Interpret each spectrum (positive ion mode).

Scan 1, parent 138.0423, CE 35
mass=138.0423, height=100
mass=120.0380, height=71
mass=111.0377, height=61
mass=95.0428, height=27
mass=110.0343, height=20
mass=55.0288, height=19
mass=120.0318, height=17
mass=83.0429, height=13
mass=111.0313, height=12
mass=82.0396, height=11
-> No confident formula. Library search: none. The spectrum may be mixed. It comes off at 5.2 min.

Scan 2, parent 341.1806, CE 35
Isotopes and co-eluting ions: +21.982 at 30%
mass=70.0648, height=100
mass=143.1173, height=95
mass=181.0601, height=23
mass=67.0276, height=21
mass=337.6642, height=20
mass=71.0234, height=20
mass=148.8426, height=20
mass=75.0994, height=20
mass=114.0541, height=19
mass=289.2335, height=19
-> Tentative composition C15H25N4O5+. (p = 0.68). It comes off at 5.2 min.
Peaks:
- 70.0648 = C4H8N+
- 71.0234 = C2H3N2O+
- 114.0541 = C5H8NO2+
- 143.1173 = C7H15N2O+ (loss of C8H10N2O4)
- 181.0601 = C8H9N2O3+ (loss of C7H16N2O2)

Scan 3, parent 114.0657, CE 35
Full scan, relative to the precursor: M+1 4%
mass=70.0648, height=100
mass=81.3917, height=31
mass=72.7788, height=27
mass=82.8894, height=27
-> Ion formula C4H8N3O+; adduct and structure open. This scan alone may not settle the call. It comes off at 5.2 min.

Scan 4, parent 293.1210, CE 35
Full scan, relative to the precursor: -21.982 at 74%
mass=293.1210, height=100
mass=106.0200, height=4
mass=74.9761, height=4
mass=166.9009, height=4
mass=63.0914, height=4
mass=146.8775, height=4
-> Tentative composition C11H18N4NaO4+. This scan alone may not settle the call. It comes off at 5.2 min.

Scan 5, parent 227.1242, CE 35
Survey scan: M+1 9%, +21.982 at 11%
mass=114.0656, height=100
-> Ion formula C8H15N6O2+; adduct and structure open. (p = 0.99). It comes off at 5.2 min.
Peaks:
- 114.0656 = C4H8N3O+ (loss of C4H7N3O)

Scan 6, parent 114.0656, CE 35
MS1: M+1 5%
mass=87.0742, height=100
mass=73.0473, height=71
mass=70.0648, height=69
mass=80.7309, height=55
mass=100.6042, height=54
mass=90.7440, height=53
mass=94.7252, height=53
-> Ion formula C4H8N3O+; adduct and structure open. This scan alone may not settle the call. Much of the strong signal is not assigned to this ion. It comes off at 5.2 min.

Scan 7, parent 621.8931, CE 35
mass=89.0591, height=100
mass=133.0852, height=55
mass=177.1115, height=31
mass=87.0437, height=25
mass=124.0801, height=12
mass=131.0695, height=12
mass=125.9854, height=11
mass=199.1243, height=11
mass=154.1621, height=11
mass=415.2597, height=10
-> No confident formula. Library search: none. The spectrum may be mixed. It comes off at 5.2 min.

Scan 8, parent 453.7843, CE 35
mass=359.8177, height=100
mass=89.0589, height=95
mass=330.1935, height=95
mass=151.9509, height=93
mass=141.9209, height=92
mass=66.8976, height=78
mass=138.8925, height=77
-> Likely inorganic or metal-containing ion. (p = 0.65). It comes off at 5.2 min.

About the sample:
Sample origin: Homo sapiens
Instrument: Obitrap ID-X Tribrid
Method: HILIC, positive ESI, metabolomics
Clinical group: deceased body donor
Material: tibial bone
Time: 2-10 days (fresh, pre-placement)
Decomposition stage: Fresh
Study: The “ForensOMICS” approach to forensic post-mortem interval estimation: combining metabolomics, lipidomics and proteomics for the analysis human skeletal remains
